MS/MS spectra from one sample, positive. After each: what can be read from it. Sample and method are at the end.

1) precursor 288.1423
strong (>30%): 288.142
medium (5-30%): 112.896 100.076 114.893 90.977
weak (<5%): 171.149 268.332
Fragments with one fitting formula: 100.076 C5H10NO+. Formula: undetermined. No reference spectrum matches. RT 17 s.

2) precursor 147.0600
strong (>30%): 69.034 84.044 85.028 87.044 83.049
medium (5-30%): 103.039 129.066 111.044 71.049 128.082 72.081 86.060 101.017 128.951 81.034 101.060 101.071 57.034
Fragments with one fitting formula: 101.071 C4H9N2O+, 86.060 C4H8NO+, 84.044 C4H6NO+, 83.049 C5H7O+, 72.081 C4H10N+, 71.049 C4H7O+, 69.034 C4H5O+, 57.034 C3H5O+. Possible markers: 84.044 (glutamate or glutamine fragment). Formula: undetermined. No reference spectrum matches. RT 23 s.

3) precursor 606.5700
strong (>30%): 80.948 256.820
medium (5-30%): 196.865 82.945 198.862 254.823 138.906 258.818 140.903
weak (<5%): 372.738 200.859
Reads as inorganic or metal-containing ion. RT 26 s.

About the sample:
Source given for the study: food fermentation metagenome
Instrument: Q Exactive
Preparation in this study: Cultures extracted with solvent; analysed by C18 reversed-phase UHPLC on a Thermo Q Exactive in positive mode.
Run details: treatment: monoculture; method: C18 RP-UHPLC positive, Q Exactive
Data set: cheese cultures - Jan 2018
